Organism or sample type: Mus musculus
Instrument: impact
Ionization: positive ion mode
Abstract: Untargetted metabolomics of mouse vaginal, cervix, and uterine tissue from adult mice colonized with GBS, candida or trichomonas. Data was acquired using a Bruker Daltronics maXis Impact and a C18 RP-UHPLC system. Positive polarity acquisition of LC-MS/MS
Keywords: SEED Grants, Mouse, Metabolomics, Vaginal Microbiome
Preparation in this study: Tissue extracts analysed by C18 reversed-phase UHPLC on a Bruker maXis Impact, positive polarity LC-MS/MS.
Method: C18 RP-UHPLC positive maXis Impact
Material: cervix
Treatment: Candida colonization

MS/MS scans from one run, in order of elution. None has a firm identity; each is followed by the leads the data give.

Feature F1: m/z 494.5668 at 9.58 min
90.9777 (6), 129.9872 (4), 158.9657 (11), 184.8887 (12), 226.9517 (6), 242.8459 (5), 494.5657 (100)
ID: Likely inorganic or metal-containing ion. Estimated probability 0.80.

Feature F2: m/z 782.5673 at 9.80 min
86.0940 (6), 146.9825 (76, C2H5NaO4P+), 184.0735 (100), 185.0752 (5), 226.9531 (8), 467.2469 (5), 575.5090 (6), 577.5187 (14), 578.5211 (7), 597.4826 (15), 599.5018 (28), 600.5055 (14), 721.4800 (13), 722.4793 (9), 723.4937 (32, C39H73NaO8P+ loss of C3H9N), 724.4969 (11), 780.5538 (21), 782.5678 (51, C42H82NNaO8P+ (precursor))
ID: Ion formula probably C42H82NNaO8P+. Estimated probability 0.64.

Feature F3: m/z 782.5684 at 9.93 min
86.0964 (7, C5H12N+), 146.9827 (75, C2H5NaO4P+), 184.0738 (100), 226.9539 (17), 575.4968 (9), 576.5118 (7, C33H71NO4P+), 577.5198 (19), 578.5223 (11), 597.4875 (16), 598.4905 (8), 599.5013 (29, C37H68NaO4+ loss of C5H14NO4P), 600.4985 (14, C36H67NNaO4+ loss of C6H15O4P), 721.4827 (15), 722.4781 (11), 723.4953 (36, C39H73NaO8P+ loss of C3H9N), 724.5044 (13), 780.5529 (37), 782.5692 (59, C42H82NNaO8P+ (precursor))
ID: Ion formula probably C42H82NNaO8P+. Class: Glycerophospholipids. Estimated probability 0.86.

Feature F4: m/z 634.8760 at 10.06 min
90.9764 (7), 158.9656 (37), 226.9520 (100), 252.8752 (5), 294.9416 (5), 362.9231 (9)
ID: Likely inorganic or metal-containing ion. Estimated probability 0.80.

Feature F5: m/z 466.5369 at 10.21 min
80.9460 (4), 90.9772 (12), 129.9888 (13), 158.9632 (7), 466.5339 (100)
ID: Likely inorganic or metal-containing ion. Estimated probability 0.80.

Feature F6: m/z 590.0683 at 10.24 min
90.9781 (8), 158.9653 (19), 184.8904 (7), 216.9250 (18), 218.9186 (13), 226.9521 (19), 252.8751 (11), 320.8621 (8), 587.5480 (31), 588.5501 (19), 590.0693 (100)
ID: Likely inorganic or metal-containing ion. Estimated probability 0.80.

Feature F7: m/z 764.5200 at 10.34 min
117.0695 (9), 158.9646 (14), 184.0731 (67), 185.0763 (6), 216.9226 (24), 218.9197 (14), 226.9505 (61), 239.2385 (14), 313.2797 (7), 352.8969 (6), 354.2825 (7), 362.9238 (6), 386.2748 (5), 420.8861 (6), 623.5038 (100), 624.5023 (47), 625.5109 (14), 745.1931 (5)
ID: Ion formula C43H75NO8P+; adduct and structure open.

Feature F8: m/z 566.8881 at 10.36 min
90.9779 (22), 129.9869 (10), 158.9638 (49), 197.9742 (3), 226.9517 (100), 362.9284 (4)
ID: Likely inorganic or metal-containing ion. Estimated probability 0.80.

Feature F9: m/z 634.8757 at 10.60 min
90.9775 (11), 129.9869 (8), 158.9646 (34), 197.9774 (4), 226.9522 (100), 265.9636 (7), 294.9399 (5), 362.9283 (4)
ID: Likely inorganic or metal-containing ion. Estimated probability 0.80.

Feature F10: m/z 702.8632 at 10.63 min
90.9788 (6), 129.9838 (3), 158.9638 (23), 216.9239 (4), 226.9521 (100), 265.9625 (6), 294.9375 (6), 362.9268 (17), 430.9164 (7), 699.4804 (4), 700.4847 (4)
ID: Likely salt cluster ion: C7H14O21P2Na9+. This scan alone may not settle the call. Estimated probability 0.72.

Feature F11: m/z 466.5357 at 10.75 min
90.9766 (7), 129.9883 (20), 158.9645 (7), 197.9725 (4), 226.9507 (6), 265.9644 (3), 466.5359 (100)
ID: Likely inorganic or metal-containing ion. Estimated probability 0.80.

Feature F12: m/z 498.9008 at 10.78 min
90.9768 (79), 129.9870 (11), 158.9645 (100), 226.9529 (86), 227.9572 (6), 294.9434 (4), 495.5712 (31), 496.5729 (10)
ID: Likely salt cluster ion: C7H3O10F6Na6+. Estimated probability 0.96.

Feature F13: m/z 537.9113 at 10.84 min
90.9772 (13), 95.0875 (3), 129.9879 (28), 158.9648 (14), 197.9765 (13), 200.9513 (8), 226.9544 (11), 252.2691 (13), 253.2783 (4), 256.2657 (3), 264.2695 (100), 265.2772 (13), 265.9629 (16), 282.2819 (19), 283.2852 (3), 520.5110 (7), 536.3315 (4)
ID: Likely inorganic or metal-containing ion. This scan alone may not settle the call. Estimated probability 0.53.

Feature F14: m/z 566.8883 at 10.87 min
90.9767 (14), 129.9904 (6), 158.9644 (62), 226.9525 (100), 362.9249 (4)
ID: Likely inorganic or metal-containing ion. Estimated probability 0.80.

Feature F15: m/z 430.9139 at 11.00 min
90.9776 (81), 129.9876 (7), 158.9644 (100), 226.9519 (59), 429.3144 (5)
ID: Likely inorganic or metal-containing ion. Estimated probability 0.80.

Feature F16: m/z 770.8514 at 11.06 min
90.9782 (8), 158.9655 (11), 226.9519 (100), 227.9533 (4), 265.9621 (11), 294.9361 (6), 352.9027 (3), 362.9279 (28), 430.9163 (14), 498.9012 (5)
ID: Likely salt cluster ion: C11H7O18F6Na10+. This scan alone may not settle the call. Estimated probability 0.87.

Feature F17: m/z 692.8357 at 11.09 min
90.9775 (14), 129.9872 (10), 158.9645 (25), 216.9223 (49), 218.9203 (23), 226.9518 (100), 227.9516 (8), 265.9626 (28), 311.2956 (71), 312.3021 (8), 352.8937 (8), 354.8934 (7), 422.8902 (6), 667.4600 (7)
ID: Likely inorganic or metal-containing ion. Estimated probability 0.80.

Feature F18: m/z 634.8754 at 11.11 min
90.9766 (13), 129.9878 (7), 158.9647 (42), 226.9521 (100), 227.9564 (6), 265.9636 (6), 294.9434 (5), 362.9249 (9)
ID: Likely inorganic or metal-containing ion. Estimated probability 0.80.

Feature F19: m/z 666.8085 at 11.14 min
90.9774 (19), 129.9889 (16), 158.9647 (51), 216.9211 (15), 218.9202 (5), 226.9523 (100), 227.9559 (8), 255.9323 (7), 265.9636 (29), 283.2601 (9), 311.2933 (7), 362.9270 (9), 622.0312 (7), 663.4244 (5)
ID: Likely inorganic or metal-containing ion. Estimated probability 0.80.

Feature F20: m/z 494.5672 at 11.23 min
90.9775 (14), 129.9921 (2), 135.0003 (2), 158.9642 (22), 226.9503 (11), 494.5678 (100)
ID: Likely inorganic or metal-containing ion. This scan alone may not settle the call. Estimated probability 0.75.

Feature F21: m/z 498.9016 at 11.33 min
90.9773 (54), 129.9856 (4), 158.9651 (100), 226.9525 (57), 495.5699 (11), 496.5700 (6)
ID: Likely salt cluster ion: C7H3O10F6Na6+. Estimated probability 0.96.

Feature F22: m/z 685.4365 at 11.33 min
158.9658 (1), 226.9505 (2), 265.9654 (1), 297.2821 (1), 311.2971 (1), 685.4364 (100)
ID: Ion formula C42H63NaO4P+; adduct and structure open. Another ion of the same compound would help confirm this.

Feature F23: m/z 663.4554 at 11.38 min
90.9785 (9), 129.9871 (7), 158.9654 (21), 226.9534 (32), 265.9654 (21), 363.1717 (6, C20H28O4P+), 383.1401 (13, C22H24O4P+), 439.2025 (32, C26H32O4P+), 440.2077 (7), 495.2666 (100, C30H40O4P+ loss of C12H24), 496.2673 (39), 497.2817 (6, C30H42O4P+ loss of C12H22), 551.3288 (71, C34H48O4P+ loss of C8H16), 552.3349 (29), 553.3382 (6), 607.3926 (37, C38H56O4P+ loss of C4H8), 608.3947 (18), 663.4520 (20, C42H64O4P+ (precursor))
ID: Likely Tris(2,4-di-tert-butylphenyl)phosphate, CC(C)(C)c1ccc(OP(=O)(Oc2ccc(C(C)(C)C)cc2C(C)(C)C)Oc2ccc(C(C)(C)C)cc2C(C)(C)C)c(C(C)(C)C)c1 (C42H63O4P, [M+H]+). Class: Organic phosphoric acids and derivatives. Estimated probability 0.82.
Chance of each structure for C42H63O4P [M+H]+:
Tris(2,4-di-tert-butylphenyl)phosphate, CC(C)(C)c1ccc(OP(=O)(Oc2ccc(C(C)(C)C)cc2C(C)(C)C)Oc2ccc(C(C)(C)C)cc2C(C)(C)C)c(C(C)(C)C)c1: 0.82
something else: 0.18

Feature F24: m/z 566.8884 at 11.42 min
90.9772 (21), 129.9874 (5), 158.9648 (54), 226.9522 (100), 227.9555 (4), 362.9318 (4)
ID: Likely inorganic or metal-containing ion. Estimated probability 0.80.

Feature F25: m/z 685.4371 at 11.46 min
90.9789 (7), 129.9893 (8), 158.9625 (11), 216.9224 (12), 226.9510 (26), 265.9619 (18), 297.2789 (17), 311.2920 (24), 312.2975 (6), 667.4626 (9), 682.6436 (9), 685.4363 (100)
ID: Ion formula probably C42H63NaO4P+. Another ion of the same compound would help confirm this.
